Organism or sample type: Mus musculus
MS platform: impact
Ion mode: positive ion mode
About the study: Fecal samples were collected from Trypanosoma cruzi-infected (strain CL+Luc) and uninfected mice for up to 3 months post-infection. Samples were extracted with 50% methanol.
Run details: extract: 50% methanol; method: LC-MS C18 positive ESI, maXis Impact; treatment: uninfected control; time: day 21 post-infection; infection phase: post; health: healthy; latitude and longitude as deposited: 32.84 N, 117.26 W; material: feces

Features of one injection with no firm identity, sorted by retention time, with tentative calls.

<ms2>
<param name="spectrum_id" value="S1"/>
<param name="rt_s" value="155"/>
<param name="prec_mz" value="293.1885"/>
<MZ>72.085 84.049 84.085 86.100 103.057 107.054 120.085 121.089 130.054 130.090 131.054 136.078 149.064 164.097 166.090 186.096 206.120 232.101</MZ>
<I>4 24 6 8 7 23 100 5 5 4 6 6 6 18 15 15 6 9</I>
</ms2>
C16H25N2O3+; most likely C16H24N2O3 as [M+H]+. No structure assigned. Some main peaks are unassigned, so the spectrum may be mixed.

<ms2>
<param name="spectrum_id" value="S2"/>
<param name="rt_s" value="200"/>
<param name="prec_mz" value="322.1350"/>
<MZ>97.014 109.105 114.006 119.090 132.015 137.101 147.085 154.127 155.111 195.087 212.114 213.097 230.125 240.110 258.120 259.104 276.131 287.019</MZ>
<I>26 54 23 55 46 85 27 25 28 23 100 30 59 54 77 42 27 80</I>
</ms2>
Losses from the precursor: CH2O2 to 276.131, CH2O2 + H2O to 258.120.

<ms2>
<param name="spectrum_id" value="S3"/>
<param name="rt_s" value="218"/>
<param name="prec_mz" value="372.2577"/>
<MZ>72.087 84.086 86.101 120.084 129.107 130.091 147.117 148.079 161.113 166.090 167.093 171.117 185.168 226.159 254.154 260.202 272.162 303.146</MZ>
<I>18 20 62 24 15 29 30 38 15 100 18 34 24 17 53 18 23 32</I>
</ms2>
Unassigned.

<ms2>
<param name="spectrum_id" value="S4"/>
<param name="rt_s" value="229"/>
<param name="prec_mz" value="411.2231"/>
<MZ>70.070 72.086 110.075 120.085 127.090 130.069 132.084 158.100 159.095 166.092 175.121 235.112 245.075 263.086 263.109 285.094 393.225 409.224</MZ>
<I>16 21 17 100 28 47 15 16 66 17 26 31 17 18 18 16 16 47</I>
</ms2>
Best ion formula, uncertain: C23H31N4OS+. Confidence 0.57.
Chance of each structure for C23H30N4OS [M+H]+: CCC(C)Cc1c(C)sc2nc(CN3CCN(c4ccccc4)CC3)[nH]c(=O)c12 23% | something else 77%
Peak assignments: m/z 120.085 C5H14NS+ | m/z 130.069 C6H12NS+ | m/z 132.084 C6H14NS+ | m/z 158.100 C8H16NS+ | m/z 159.095 C7H15N2S+ | m/z 245.075 C13H13N2OS+

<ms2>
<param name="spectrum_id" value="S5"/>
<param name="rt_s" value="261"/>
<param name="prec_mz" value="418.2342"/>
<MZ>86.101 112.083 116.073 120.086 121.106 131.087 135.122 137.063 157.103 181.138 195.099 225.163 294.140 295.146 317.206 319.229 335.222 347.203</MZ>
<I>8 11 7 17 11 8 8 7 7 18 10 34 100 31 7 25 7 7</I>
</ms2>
No confident match or formula.

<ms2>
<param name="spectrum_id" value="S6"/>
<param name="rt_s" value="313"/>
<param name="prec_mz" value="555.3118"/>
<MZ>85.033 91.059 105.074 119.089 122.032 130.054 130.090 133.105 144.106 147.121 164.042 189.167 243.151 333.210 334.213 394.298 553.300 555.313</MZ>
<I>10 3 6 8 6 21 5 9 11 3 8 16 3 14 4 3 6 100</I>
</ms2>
No annotation.

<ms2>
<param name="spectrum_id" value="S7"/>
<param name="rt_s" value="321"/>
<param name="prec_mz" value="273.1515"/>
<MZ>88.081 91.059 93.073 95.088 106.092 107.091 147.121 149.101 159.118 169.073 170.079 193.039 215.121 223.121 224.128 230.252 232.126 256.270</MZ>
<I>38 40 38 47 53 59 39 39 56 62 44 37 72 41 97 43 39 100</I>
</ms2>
Unassigned.

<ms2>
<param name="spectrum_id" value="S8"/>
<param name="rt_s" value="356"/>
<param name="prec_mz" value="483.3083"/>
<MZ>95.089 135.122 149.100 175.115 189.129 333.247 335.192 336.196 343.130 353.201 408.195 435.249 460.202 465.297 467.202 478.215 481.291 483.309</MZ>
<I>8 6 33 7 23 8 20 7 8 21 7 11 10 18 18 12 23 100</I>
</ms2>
Losses from the precursor: H2O to 465.297.

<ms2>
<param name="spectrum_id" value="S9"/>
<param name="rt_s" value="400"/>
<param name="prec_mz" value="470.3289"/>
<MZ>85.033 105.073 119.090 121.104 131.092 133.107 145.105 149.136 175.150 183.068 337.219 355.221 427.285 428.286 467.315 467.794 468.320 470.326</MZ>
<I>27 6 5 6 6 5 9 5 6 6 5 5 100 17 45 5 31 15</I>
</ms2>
Best ion formula, uncertain: C27H45NNaO4+. This ion alone may not settle the call.

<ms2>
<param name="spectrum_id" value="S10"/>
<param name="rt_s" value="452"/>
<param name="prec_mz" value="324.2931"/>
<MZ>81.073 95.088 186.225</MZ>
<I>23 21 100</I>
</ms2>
Best ion formula, uncertain: C20H38NO2+. This scan alone may not settle the call. Some main peaks are unassigned, so the spectrum may be mixed.

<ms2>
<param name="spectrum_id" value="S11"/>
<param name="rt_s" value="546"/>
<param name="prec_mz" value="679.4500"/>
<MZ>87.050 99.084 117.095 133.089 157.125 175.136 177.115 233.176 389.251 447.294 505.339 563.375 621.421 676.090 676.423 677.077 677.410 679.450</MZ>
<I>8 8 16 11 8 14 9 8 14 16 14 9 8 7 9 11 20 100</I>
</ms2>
No confident match or formula.
